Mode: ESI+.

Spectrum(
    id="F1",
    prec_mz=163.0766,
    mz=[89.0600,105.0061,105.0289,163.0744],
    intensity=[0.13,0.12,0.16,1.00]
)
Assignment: Tentative composition C10H11O2+. A better scan would help confirm this. RT 214 s.

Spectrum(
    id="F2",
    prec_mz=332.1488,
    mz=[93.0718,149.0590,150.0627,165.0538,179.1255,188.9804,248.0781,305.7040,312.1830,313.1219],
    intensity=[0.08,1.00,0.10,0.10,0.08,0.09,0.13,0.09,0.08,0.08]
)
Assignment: Fragments: 165.0538 C9H9O3+, 149.0590 C9H9O2+. Tentative composition C18H22NO5+. (p = 0.63). RT 214 s.

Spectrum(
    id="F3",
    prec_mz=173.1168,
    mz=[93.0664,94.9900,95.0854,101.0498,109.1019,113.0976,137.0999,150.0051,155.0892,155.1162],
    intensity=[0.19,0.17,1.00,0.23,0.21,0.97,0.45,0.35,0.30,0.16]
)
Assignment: Losses from the precursor: C2H4O2 to 113.0976, CH2O2 + H2O to 109.1019. Fragments: 113.0976 C7H13O+, 109.1019 C8H13+, 95.0854 C7H11+. C9H17O3+; most likely C9H16O3 as [M+H]+. No structure assigned. RT 215 s.

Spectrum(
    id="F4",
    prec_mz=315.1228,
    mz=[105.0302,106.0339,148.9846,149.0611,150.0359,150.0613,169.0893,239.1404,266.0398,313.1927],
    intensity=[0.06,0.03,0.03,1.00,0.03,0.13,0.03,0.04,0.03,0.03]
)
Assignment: Likely Diethylene glycol dibenzoate, O=C(OCCOCCOC(=O)c1ccccc1)c1ccccc1 (C18H18O5, [M+H]+). A better scan would help confirm this. (p = 0.86). RT 216 s.
Ranked candidates for C18H18O5 [M+H]+: Diethylene glycol dibenzoate, O=C(OCCOCCOC(=O)c1ccccc1)c1ccccc1, p=0.86; something else, p=0.14

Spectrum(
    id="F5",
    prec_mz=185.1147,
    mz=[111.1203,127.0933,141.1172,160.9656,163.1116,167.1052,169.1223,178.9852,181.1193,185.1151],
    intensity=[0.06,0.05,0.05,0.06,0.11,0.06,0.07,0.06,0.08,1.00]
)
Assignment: Losses from the precursor: H2O to 167.1052. Tentative composition C10H17O3+. A better scan would help confirm this. RT 218 s.

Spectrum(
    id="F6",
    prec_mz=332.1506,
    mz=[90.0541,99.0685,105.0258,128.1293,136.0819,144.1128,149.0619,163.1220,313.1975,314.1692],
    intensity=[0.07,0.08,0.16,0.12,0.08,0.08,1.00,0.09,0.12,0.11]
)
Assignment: Tentative composition C18H22NO5+. A better scan would help confirm this. Much of the strong signal is not assigned to this ion. RT 218 s.

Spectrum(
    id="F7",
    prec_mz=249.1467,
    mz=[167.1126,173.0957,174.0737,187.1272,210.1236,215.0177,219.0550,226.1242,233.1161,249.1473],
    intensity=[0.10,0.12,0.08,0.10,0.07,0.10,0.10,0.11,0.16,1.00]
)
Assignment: Tentative composition C15H21O3+. A better scan would help confirm this. RT 218 s.

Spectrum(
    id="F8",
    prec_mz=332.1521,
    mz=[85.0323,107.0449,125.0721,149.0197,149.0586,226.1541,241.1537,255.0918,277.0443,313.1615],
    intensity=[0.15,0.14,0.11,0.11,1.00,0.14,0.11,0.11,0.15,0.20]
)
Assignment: The ion is C18H22NO5+. A better scan would help confirm this. RT 220 s.

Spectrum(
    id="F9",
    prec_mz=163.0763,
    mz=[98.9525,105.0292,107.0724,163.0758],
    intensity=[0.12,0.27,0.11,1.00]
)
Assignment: The ion is C10H11O2+. A better scan would help confirm this. RT 220 s.

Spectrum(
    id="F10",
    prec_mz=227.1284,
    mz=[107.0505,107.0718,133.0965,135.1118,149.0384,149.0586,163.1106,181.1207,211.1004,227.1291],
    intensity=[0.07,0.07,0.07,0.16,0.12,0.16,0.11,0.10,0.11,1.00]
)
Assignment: The ion is C12H19O4+. A better scan would help confirm this. RT 221 s.

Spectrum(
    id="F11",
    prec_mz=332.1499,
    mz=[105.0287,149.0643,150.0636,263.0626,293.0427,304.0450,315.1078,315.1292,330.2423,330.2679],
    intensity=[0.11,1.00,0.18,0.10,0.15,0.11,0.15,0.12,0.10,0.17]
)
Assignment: Tentative composition C18H22NO5+. Much of the strong signal is not assigned to this ion. RT 221 s.

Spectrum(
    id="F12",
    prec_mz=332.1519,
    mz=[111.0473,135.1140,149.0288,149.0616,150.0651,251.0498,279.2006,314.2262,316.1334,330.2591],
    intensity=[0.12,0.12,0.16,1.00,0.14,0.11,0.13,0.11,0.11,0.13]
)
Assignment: The ion is C18H22NO5+. A better scan would help confirm this. Much of the strong signal is not assigned to this ion. RT 222 s.

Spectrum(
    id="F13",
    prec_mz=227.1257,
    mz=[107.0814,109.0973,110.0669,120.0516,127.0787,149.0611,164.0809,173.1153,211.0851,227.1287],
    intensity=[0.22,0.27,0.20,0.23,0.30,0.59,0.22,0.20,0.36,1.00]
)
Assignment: The ion is C12H19O4+. A better scan would help confirm this. Much of the strong signal is not assigned to this ion. RT 224 s.

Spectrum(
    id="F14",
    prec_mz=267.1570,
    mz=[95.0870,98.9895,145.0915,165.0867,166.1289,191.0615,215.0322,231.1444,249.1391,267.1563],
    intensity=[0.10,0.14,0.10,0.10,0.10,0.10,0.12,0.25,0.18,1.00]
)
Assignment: Tentative composition C15H23O4+. A better scan would help confirm this. RT 224 s.

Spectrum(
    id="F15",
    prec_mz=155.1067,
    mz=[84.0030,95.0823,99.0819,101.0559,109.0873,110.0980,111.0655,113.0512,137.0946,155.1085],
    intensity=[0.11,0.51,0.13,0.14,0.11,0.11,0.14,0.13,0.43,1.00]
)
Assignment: Peaks explained: 137.0946 C9H13O+, 99.0819 C6H11O+. C9H15O2+; most likely C9H14O2 as [M+H]+. No structure assigned. RT 225 s.

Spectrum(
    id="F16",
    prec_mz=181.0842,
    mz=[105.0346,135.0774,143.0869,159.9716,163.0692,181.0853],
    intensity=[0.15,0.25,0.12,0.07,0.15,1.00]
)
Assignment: Tentative composition C10H13O3+. RT 228 s.

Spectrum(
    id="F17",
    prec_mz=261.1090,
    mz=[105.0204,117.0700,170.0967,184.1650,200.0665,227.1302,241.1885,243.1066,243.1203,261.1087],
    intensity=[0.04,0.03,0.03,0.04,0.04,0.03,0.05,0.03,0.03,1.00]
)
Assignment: Tentative composition C13H18NaO4+. Another ion of the same compound would help confirm this. RT 228 s.

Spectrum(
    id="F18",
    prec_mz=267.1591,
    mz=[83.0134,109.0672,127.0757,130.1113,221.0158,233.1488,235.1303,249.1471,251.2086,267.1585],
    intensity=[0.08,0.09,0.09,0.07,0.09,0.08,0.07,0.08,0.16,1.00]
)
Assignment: Fragment formulas: 127.0757 C7H11O2+, 83.0134 C4H3O2+. Tentative composition C15H23O4+. RT 228 s.

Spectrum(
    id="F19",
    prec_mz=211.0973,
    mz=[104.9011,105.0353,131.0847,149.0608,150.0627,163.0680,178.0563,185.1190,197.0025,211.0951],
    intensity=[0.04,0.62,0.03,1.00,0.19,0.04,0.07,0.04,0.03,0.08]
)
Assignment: Likely 2-(2-Hydroxyethoxy)ethyl benzoate, O=C(OCCOCCO)c1ccccc1 (C11H14O4, [M+H]+). Class: Benzene and substituted derivatives. A better scan would help confirm this. (p = 0.76). RT 230 s.
Ranked candidates for C11H14O4 [M+H]+: 2-(2-Hydroxyethoxy)ethyl benzoate, O=C(OCCOCCO)c1ccccc1, p=0.76; something else, p=0.24

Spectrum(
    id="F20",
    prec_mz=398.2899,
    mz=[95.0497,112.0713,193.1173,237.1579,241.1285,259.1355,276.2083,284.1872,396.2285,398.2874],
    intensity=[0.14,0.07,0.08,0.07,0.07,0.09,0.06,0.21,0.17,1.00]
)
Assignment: Peaks explained: 284.1872 C15H26NO4+, 95.0497 C6H7O+. Tentative composition C22H40NO5+. RT 232 s.

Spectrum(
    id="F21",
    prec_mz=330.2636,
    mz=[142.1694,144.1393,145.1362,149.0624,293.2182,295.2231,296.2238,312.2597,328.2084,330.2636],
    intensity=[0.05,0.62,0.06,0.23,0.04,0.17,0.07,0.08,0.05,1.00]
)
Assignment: Tentative composition C18H36NO4+. (p = 0.87). RT 233 s.

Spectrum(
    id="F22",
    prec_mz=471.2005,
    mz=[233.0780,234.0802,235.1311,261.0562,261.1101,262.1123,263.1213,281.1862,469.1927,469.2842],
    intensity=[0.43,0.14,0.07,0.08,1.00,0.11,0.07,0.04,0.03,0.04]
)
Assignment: Peaks explained: 261.0562 C8H14NaO8+, 233.0780 C11H14NaO4+. C24H32NaO8+; most likely C24H32O8 as [M+Na]+. No structure assigned. (p = 0.78). RT 238 s.

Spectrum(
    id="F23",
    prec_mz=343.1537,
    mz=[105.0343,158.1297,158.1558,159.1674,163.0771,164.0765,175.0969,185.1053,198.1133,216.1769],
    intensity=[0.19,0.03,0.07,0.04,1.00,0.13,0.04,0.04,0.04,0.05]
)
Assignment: Fragment formulas: 163.0771 C10H11O2+, 105.0343 C7H5O+. Tentatively Di(propylene glycol) dibenzoate, CC(COCC(C)OC(=O)c1ccccc1)OC(=O)c1ccccc1 (C20H22O5, [M+H]+). Class: Benzene and substituted derivatives. (p = 0.57). RT 239 s.
Ranked candidates for C20H22O5 [M+H]+: Di(propylene glycol) dibenzoate, CC(COCC(C)OC(=O)c1ccccc1)OC(=O)c1ccccc1, p=0.57; 2-(2-benzoyloxypropoxy)propyl benzoate, CC(COC(=O)c1ccccc1)OCC(C)OC(=O)c1ccccc1, p=0.11; 3-(3-benzoyloxypropoxy)propyl benzoate, O=C(OCCCOCCCOC(=O)c1ccccc1)c1ccccc1, p=0.10; 2-(1-benzoyloxypropan-2-yloxy)propyl benzoate, CC(COC(=O)c1ccccc1)OC(C)COC(=O)c1ccccc1, p=0.09; something else, p=0.13

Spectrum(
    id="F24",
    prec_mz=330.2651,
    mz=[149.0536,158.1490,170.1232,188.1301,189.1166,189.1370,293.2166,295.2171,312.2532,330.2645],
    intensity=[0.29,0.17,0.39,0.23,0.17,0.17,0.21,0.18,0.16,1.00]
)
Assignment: Losses from the precursor: H2O to 312.2532. Tentative composition C18H36NO4+. A better scan would help confirm this. RT 240 s.

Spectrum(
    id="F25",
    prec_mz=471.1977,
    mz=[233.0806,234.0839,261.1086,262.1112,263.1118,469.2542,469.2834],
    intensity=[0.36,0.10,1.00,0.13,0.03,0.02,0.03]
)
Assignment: C24H32NaO8+; most likely C24H32O8 as [M+Na]+. No structure assigned. (p = 0.80). RT 240 s.

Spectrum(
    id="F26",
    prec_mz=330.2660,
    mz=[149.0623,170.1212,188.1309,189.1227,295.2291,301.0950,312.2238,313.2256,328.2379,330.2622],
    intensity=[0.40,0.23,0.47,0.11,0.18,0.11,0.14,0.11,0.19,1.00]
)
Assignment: Losses from the precursor: H2O + NH3 to 295.2291. Tentative composition C18H36NO4+. A better scan would help confirm this. Much of the strong signal is not assigned to this ion. RT 241 s.

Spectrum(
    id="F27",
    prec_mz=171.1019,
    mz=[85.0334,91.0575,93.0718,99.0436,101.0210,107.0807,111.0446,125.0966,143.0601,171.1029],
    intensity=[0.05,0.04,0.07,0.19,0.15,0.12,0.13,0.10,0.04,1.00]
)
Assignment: Losses from the precursor: CH2O2 to 125.0966. Fragment formulas: 125.0966 C8H13O+, 111.0446 C6H7O2+, 99.0436 C5H7O2+. C9H15O3+; most likely C9H14O3 as [M+H]+. No structure assigned. RT 243 s.

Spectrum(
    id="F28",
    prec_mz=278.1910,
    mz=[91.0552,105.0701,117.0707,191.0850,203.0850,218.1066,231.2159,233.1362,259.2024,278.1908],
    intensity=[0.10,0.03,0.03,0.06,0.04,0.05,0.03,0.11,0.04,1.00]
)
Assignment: Losses from the precursor: C2H7N to 233.1362. Main product ions: 191.0850 C15H11+, 117.0707 C9H9+, 105.0701 C8H9+, 91.0552 C7H7+. The ion is C20H24N+. RT 249 s.

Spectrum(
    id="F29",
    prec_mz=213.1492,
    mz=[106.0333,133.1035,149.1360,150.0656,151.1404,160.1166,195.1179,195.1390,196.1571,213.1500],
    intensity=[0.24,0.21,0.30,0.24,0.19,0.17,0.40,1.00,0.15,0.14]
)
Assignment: Losses from the precursor: H2O to 195.1390. Tentative composition C12H21O3+. Much of the strong signal is not assigned to this ion. RT 250 s.

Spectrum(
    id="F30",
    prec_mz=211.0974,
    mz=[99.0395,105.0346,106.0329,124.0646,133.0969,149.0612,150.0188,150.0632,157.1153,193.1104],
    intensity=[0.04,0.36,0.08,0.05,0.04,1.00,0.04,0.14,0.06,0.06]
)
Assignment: Likely 2-(2-Hydroxyethoxy)ethyl benzoate, O=C(OCCOCCO)c1ccccc1 (C11H14O4, [M+H]+). Class: Benzene and substituted derivatives. A better scan would help confirm this. (p = 0.74). RT 252 s.
Ranked candidates for C11H14O4 [M+H]+: 2-(2-Hydroxyethoxy)ethyl benzoate, O=C(OCCOCCO)c1ccccc1, p=0.74; something else, p=0.26

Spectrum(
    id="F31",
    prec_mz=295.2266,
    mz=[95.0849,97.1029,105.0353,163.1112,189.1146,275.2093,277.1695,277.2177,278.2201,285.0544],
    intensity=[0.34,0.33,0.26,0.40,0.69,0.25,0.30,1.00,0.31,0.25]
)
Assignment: Losses from the precursor: H2O to 277.2177. By mass alone: 97.1029 C7H13+. No formula scored well. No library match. RT 252 s.

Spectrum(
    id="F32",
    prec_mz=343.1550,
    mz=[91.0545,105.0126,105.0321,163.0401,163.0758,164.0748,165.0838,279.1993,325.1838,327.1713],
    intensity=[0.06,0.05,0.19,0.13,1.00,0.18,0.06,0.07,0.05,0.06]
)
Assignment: Peaks explained: 163.0758 C10H11O2+, 163.0401 C9H7O3+, 105.0321 C7H5O+, 91.0545 C7H7+. Tentatively Di(propylene glycol) dibenzoate, CC(COCC(C)OC(=O)c1ccccc1)OC(=O)c1ccccc1 (C20H22O5, [M+H]+). (p = 0.60). RT 252 s.
Ranked candidates for C20H22O5 [M+H]+: Di(propylene glycol) dibenzoate, CC(COCC(C)OC(=O)c1ccccc1)OC(=O)c1ccccc1, p=0.60; 2-(2-benzoyloxypropoxy)propyl benzoate, CC(COC(=O)c1ccccc1)OCC(C)OC(=O)c1ccccc1, p=0.07; 3-(3-benzoyloxypropoxy)propyl benzoate, O=C(OCCCOCCCOC(=O)c1ccccc1)c1ccccc1, p=0.05; something else, p=0.28

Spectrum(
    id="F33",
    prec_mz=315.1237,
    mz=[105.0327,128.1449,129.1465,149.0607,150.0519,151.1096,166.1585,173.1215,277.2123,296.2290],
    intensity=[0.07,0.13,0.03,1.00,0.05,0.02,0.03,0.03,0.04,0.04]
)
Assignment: C18H19O5+; most likely C18H18O5 as [M+H]+. No structure assigned. A better scan would help confirm this. (p = 0.84). RT 253 s.
Ranked candidates for C18H18O5 [M+H]+: Diethylene glycol dibenzoate, O=C(OCCOCCOC(=O)c1ccccc1)c1ccccc1, p=0.28; something else, p=0.72

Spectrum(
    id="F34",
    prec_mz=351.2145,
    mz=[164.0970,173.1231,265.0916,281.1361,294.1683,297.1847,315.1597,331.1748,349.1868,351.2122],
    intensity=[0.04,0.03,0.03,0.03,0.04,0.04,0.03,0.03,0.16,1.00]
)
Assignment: Losses from the precursor: 3 H2O to 297.1847. No formula scored well. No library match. RT 253 s.

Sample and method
Species: Homo sapiens
Instrument: maXis
Clinical group: deceased
Treatment: decomposition of donor body outdoors
Extract: 80% methanol
Method: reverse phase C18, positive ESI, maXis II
Material: skin swab
Project: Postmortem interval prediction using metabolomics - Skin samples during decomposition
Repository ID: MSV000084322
